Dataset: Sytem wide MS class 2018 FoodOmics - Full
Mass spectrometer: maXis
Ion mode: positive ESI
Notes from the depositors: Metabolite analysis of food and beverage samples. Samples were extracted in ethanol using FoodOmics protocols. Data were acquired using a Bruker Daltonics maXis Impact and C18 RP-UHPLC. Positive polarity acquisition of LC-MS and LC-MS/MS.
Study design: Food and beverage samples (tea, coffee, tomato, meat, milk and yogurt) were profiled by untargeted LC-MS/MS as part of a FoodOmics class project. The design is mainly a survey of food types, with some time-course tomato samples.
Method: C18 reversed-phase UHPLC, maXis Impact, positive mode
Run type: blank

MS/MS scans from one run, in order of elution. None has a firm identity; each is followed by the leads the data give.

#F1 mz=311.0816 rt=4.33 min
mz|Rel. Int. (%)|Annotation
92.0502|10|C6H6N+ from *c1ccc(N)cc1
108.0451|35|C6H6NO+
141.0534|5|
154.0614|11|C6H8N3O2+ from *Nc1cc(OC)nc(OC)n1
155.0688|7|
156.0119|32|C6H6NO2S+ from *S(=O)(=O)c1ccc(N)cc1
156.0773|100|C6H10N3O2+ from *Nc1cc(OC)nc(OC)n1
157.0497|3|
157.0798|6|
173.0590|8|
218.0231|8|C6H8N3O4S+ from *S(=O)(=O)Nc1cc(OC)nc(OC)n1
230.0803|4|
245.1037|11|C12H13N4O2+ loss of H2O2S
311.0819|15|C12H15N4O4S+ precursor
Interpretation: [M+H]+ of C12H14N4O4S, probably Sulfadimethoxine, COc1cc(NS(=O)(=O)c2ccc(N)cc2)nc(OC)n1. Class: Benzene and substituted derivatives. Estimated probability 0.79.
Possible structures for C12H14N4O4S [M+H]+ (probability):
Sulfadimethoxine, COc1cc(NS(=O)(=O)c2ccc(N)cc2)nc(OC)n1 79%
sulphamoprine, COc1cc(OC)nc(NS(=O)(=O)c2ccc(N)cc2)n1 9%
Sulfadoxine, COc1ncnc(NS(=O)(=O)c2ccc(N)cc2)c1OC 5%
something else 7%

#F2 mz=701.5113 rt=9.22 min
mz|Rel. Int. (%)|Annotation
95.0834|6|
135.1180|7|
239.2362|9|C16H31O+
261.2195|6|
313.2737|21|C19H37O3+
314.2804|5|
335.2631|7|
337.2748|7|C21H37O3+
573.4868|46|C37H65O4+
574.4890|14|
575.5040|100|C37H67O4+
576.5057|45|
577.5079|9|
601.5306|7|C36H74O4P+ loss of C3O4
Interpretation: Tentatively 1-palmitoyl-2-linoleoyl-glycero-3-phosphoethanol, CCCCCC=CCC=CCCCCCCCC(=O)OC(COC(=O)CCCCCCCCCCCCCCC)COP(=O)(O)OCC or a related isomer (C39H73O8P, [M+H]+). Class: Glycerophospholipids. Estimated probability 0.54.
Possible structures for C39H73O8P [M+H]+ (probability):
1-palmitoyl-2-linoleoyl-glycero-3-phosphoethanol, CCCCCC=CCC=CCCCCCCCC(=O)OC(COC(=O)CCCCCCCCCCCCCCC)COP(=O)(O)OCC 54%
CCCCCC=CCC=CCCCCCCCC(=O)OCC(COP(=O)(O)OCC)OC(=O)CCCCCCCCCCCCCCC 13%
CCCCCC=CCC=CCCCCCCCC(=O)OC(COC(=O)C(C)CCCCCCCCCCCCC)COP(=O)(O)OCC 3%
something else 30%

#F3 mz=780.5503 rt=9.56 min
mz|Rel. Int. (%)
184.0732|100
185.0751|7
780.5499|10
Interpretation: Composition C42H80NNaO8P+; not identified further. Class: Glycerophospholipids. This ion alone may not settle the call. Estimated probability 0.93.

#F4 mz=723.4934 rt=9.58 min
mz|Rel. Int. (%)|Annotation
148.9986|100|
263.2391|12|
573.4855|12|
575.5027|25|
576.5013|13|
595.4682|36|
596.4734|19|
597.4859|51|
598.4898|15|
599.5038|49|C37H68NaO4+
600.5060|26|
622.4905|14|
721.4797|31|
723.4907|69|C39H73NaO8P+ precursor
Interpretation: Best ion formula, uncertain: C39H73NaO8P+. This ion alone may not settle the call. Estimated probability 0.79.

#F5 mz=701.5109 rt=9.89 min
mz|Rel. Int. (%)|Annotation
123.1191|7|
137.1324|8|C10H17+
161.1311|7|
183.0427|18|C5H12O5P+
239.2378|11|C16H31O+
261.2230|9|
263.2382|20|C18H31O+
313.2736|19|C19H37O3+
573.4857|42|C37H65O4+
574.4888|19|
575.5014|100|C37H67O4+
576.5055|44|
600.5087|23|C39H68O4+•
601.5121|8|
Interpretation: Tentatively 1-palmitoyl-2-linoleoyl-glycero-3-phosphoethanol, CCCCCC=CCC=CCCCCCCCC(=O)OC(COC(=O)CCCCCCCCCCCCCCC)COP(=O)(O)OCC or a related isomer (C39H73O8P, [M+H]+). Class: Glycerophospholipids. Estimated probability 0.53.
Possible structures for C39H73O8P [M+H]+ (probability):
1-palmitoyl-2-linoleoyl-glycero-3-phosphoethanol, CCCCCC=CCC=CCCCCCCCC(=O)OC(COC(=O)CCCCCCCCCCCCCCC)COP(=O)(O)OCC 53%
CCCCCC=CCC=CCCCCCCCC(=O)OCC(COP(=O)(O)OCC)OC(=O)CCCCCCCCCCCCCCC 13%
CCCCCC=CCC=CCCCCCCCC(=O)OC(COC(=O)C(C)CCCCCCCCCCCCC)COP(=O)(O)OCC 3%
something else 31%

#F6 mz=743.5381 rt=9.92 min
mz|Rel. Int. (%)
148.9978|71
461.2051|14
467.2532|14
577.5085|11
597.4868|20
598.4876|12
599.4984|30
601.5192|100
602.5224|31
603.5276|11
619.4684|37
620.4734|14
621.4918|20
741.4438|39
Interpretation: Tentatively the lipid PE 36:3 (C41H76NO8P, [M+H]+). What was isolated is the M+1 isotope of that ion. Estimated probability 0.50.

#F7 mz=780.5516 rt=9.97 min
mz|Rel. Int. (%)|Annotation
146.9821|95|C2H5NaO4P+
184.0737|30|
465.2400|8|C23H39NaO6P+
575.5000|26|
576.5085|16|
595.4794|6|
597.4866|47|
598.4850|29|
599.4974|9|
721.4755|63|C39H71NaO8P+ loss of C3H9N
722.4791|26|
723.4783|8|
778.5334|6|
780.5507|100|C42H80NNaO8P+ precursor
Interpretation: Tentatively the lipid PC 34:2 (C42H80NO8P, [M+Na]+). Estimated probability 0.52.

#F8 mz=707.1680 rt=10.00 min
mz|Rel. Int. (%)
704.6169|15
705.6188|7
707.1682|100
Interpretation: Reads as siloxane background ion. A better scan would help confirm this. Estimated probability 0.93.
